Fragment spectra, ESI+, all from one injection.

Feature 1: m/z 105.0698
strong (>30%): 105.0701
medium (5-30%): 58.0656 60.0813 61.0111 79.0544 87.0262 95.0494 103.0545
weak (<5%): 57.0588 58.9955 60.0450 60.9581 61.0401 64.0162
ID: Best ion formula, uncertain: C8H9+. Possibly formed in the source. RT 724 s.

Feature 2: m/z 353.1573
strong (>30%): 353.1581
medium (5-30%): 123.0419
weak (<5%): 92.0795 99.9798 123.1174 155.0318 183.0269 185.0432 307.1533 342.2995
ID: Best ion formula, uncertain: C16H26NaO7+. RT 704 s.
Peak assignments: m/z 353.1581 C16H26NaO7+ (precursor); m/z 307.1533 C15H24NaO5+; m/z 185.0432 C6H10NaO5+; m/z 183.0269 C6H8NaO5+; m/z 155.0318 C5H8NaO4+; m/z 123.1174 C9H15+; m/z 123.0419 C5H8NaO2+; m/z 99.9798 C3O4+•

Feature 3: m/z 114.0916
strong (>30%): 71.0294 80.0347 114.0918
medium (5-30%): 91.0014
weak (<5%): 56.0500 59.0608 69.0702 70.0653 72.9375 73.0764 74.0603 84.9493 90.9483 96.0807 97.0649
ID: Best ion formula, uncertain: C6H12NO+. Some main peaks are unassigned, so the spectrum may be mixed. RT 723 s.

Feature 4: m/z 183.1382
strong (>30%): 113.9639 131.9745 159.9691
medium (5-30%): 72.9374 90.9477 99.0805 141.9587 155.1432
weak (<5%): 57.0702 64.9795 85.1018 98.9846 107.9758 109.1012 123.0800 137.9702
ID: Best ion formula, uncertain: C11H19O2+. The call may need more than this one scan. Some main peaks are unassigned, so the spectrum may be mixed. RT 703 s.

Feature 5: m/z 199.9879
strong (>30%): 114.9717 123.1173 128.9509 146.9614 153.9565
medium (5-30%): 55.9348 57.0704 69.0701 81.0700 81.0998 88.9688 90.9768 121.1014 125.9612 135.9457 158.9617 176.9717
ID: Reads as inorganic or metal-containing ion. RT 698 s.

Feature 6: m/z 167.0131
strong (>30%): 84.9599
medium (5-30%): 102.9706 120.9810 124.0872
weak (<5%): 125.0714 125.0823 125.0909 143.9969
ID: Reads as calcium adduct ion (CaC5H7N2O2+). RT 705 s.

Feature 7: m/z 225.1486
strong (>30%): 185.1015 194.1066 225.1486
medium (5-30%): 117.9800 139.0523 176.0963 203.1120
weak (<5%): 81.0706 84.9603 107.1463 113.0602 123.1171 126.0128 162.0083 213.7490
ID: Best ion formula, uncertain: C13H21O3+. The call may need more than this one scan. Some main peaks are unassigned, so the spectrum may be mixed. RT 700 s.

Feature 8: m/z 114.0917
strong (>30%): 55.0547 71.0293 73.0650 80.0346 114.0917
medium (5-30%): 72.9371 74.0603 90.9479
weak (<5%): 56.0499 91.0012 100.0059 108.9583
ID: Best ion formula, uncertain: C6H12NO+. The call may need more than this one scan. Some main peaks are unassigned, so the spectrum may be mixed. RT 697 s.

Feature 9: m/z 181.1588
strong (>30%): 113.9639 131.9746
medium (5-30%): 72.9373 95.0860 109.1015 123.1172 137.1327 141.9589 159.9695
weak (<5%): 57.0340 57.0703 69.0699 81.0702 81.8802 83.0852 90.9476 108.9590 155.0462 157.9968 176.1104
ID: The ion is C12H21O+. Some main peaks are unassigned, so the spectrum may be mixed. RT 720 s.

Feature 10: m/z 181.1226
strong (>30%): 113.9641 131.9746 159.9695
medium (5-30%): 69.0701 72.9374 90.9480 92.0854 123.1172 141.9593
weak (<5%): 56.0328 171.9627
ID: Best ion formula, uncertain: C11H17O2+. The call may need more than this one scan. Some main peaks are unassigned, so the spectrum may be mixed. RT 694 s.

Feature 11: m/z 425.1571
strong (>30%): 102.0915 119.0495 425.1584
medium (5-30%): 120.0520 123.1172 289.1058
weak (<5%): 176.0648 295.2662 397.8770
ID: Best ion formula, uncertain: C22H26NaO7+. RT 701 s.
Peak assignments: m/z 425.1584 C22H26NaO7+ (precursor); m/z 289.1058 C14H18NaO5+; m/z 123.1172 C9H15+; m/z 119.0495 C8H7O+

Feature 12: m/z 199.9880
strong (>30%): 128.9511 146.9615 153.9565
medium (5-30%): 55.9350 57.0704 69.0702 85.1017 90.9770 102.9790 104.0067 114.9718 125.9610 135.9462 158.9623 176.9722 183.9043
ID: Reads as inorganic or metal-containing ion. RT 721 s.

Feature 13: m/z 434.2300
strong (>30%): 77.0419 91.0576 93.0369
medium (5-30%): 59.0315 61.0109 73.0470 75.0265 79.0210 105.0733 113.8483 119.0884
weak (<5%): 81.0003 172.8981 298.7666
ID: Formula candidates: C23H36N3OS2+ (70% of fragment height). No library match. RT 715 s.

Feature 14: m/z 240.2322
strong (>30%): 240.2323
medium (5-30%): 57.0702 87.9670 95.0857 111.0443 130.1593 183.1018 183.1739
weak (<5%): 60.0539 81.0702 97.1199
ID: Best ion formula, uncertain: C15H30NO+. The call may need more than this one scan. RT 694 s.

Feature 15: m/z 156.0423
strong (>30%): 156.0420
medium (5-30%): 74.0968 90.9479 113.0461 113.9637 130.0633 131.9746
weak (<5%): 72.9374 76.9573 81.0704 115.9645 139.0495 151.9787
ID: Formula: undetermined. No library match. RT 695 s.

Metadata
Run type: pooled QC
Method: positive mode, data-dependent MS2, Q Exactive
Study: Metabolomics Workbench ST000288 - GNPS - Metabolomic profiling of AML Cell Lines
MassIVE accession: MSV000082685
